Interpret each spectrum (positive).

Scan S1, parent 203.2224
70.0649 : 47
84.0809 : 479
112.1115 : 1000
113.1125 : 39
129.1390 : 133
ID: Ion C10H27N4+, likely [M+H]+ of C10H26N4; structure open. Some main peaks are unassigned, so the spectrum may be mixed. Retention time: 12 s.

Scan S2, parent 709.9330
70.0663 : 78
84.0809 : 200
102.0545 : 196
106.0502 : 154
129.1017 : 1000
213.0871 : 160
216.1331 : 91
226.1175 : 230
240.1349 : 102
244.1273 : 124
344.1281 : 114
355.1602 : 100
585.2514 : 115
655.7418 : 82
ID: Low-mass fragments fit 102.0545 C4H8NO2+, 84.0809 C5H10N+, 70.0663 C4H8N+. Possible markers: 84.0809 (lysine or pipecolate immonium). No formula scored well. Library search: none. Retention time: 176 s.

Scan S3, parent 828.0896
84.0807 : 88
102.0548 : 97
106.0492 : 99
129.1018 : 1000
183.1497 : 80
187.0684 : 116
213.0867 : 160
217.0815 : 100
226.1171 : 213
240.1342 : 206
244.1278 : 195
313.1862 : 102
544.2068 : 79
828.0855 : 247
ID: Low-mass fragments fit 106.0492 C3H8NO3+, 102.0548 C4H8NO2+, 84.0807 C5H10N+. No formula scored well. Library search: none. Retention time: 177 s.

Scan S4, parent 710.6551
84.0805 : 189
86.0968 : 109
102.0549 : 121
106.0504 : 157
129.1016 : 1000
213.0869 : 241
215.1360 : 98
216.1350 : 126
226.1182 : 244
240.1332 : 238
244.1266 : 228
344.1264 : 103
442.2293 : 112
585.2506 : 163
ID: Low-mass fragments fit 102.0549 C4H8NO2+, 86.0968 C5H12N+, 84.0805 C5H10N+. Possible markers: 84.0805 (lysine or pipecolate immonium). No formula scored well. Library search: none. Retention time: 177 s.

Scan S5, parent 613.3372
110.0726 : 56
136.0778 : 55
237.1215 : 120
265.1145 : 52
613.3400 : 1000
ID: Composition C26H54NaO14+; not identified further. This ion alone may not settle the call. Retention time: 199 s.

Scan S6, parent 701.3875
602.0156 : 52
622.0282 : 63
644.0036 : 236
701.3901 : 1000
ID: Ion formula probably C30H62NaO16+. This ion alone may not settle the call. Retention time: 207 s.

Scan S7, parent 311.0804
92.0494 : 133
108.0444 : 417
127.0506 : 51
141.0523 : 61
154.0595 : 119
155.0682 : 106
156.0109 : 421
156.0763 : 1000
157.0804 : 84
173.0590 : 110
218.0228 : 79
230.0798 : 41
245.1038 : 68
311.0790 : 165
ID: Likely Sulfadimethoxine, COc1cc(NS(=O)(=O)c2ccc(N)cc2)nc(OC)n1 (C12H14N4O4S, [M+H]+). Class: Benzene and substituted derivatives. (p = 0.79). Retention time: 228 s.
Chance of each structure for C12H14N4O4S [M+H]+: Sulfadimethoxine, COc1cc(NS(=O)(=O)c2ccc(N)cc2)nc(OC)n1 (0.79); sulphamoprine, COc1cc(OC)nc(NS(=O)(=O)c2ccc(N)cc2)n1 (0.09); Sulfadoxine, COc1ncnc(NS(=O)(=O)c2ccc(N)cc2)c1OC (0.05); other (0.07)
Peak formulas, by exact mass: 92.0494 = C6H6N+; 108.0444 = C6H6NO+; 127.0506 = C5H7N2O2+; 154.0595 = C6H8N3O2+; 156.0109 = C6H6NO2S+; 156.0763 = C6H10N3O2+; 218.0228 = C6H8N3O4S+; 245.1038 = C12H13N4O2+; 311.0790 = C12H15N4O4S+ precursor

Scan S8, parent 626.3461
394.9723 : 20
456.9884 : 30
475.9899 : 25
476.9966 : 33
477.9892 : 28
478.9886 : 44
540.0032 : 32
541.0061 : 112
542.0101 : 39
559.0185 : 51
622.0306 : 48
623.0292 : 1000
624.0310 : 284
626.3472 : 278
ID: Ion formula probably C32H52NO11+. This scan alone may not settle the call. Some main peaks are unassigned, so the spectrum may be mixed. Retention time: 241 s.

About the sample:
Organism or sample type: Homo sapiens
Mass spectrometer: impact
Sample: material: intestinal biopsy; clinical group: inflammatory bowel disease
Accession: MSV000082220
